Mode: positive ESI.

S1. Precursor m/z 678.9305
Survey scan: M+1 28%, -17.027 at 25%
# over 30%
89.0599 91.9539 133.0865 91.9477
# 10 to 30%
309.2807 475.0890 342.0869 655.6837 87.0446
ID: Low-mass fragments fit 89.0599 C4H9O2+, 87.0446 C4H7O2+. Often a marker: 89.0599 (polyethylene glycol unit); isomers are possible. Eluted at 3.0 min. CE 27.5.

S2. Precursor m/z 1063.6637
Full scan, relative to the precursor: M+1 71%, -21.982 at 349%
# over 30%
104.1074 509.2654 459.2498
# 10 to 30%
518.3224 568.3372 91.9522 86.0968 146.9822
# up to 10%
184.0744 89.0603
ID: Low-mass fragments fit 104.1074 C5H14NO+, 89.0603 C4H9O2+, 86.0968 C5H12N+. Often a marker: 104.1074 (choline); isomers are possible. Eluted at 3.0 min. CE 27.5.

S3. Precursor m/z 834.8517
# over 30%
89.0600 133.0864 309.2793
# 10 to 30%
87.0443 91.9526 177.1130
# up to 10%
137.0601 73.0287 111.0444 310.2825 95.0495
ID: Low-mass fragments fit 89.0600 C4H9O2+, 87.0443 C4H7O2+, 73.0287 C3H5O2+. Often a marker: 89.0600 (polyethylene glycol unit); isomers are possible. Eluted at 3.0 min. CE 27.5.

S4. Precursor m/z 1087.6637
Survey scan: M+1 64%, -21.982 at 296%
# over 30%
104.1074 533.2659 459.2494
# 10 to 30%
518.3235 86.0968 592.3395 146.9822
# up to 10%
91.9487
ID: Low-mass fragments fit 104.1074 C5H14NO+, 86.0968 C5H12N+. Often a marker: 104.1074 (choline); isomers are possible. Eluted at 3.0 min. CE 27.5.

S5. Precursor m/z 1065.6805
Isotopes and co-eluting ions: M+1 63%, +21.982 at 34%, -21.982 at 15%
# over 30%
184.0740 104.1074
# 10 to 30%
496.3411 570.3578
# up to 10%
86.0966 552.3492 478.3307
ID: Tentatively the lipid LPC 18:1 (C26H52NO7P, [2M+Na]+). This ion alone may not settle the call. Eluted at 3.0 min. CE 27.5.
Peak assignments: 104.1074: C5H14NO+; 86.0966: C5H12N+

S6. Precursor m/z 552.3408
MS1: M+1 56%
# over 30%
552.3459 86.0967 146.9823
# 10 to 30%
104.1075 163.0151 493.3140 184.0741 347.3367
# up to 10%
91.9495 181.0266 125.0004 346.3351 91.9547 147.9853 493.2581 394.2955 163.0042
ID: Low-mass fragments fit 104.1075 C5H14NO+, 86.0967 C5H12N+. Often a marker: 104.1075 (choline); isomers are possible. Eluted at 3.0 min. CE 27.5.

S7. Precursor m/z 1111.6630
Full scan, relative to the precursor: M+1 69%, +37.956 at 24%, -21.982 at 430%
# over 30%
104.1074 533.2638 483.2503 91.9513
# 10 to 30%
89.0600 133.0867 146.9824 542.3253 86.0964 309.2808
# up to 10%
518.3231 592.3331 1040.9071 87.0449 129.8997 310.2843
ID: Low-mass fragments fit 104.1074 C5H14NO+, 89.0600 C4H9O2+, 87.0449 C4H7O2+, 86.0964 C5H12N+. Often a marker: 104.1074 (choline), 89.0600 (polyethylene glycol unit); isomers are possible. Eluted at 3.0 min. CE 27.5.

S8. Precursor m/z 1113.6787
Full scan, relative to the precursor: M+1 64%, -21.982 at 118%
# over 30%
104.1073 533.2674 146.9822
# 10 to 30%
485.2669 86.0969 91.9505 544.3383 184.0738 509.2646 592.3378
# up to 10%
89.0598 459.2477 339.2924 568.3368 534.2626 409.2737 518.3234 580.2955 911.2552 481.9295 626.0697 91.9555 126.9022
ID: Tentatively the lipid LPC 20:3 (C28H52NO7P, [2M+Na]+). This ion alone may not settle the call. Eluted at 3.0 min. CE 27.5.
Peak assignments: 146.9822: C2H5NaO4P+; 104.1073: C5H14NO+; 86.0969: C5H12N+

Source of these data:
Sample origin: Mus musculus
Instrument: Thermo Q Exactive Orbitrap
Medium: high-fat diet
Treatment: vehicle
Material: blood plasma
Run details: chromatography: Reversed phase; Thermo Acclaim C30 (150 x 2.1mm,3um); sample source: Plasma; diet: HFD
Data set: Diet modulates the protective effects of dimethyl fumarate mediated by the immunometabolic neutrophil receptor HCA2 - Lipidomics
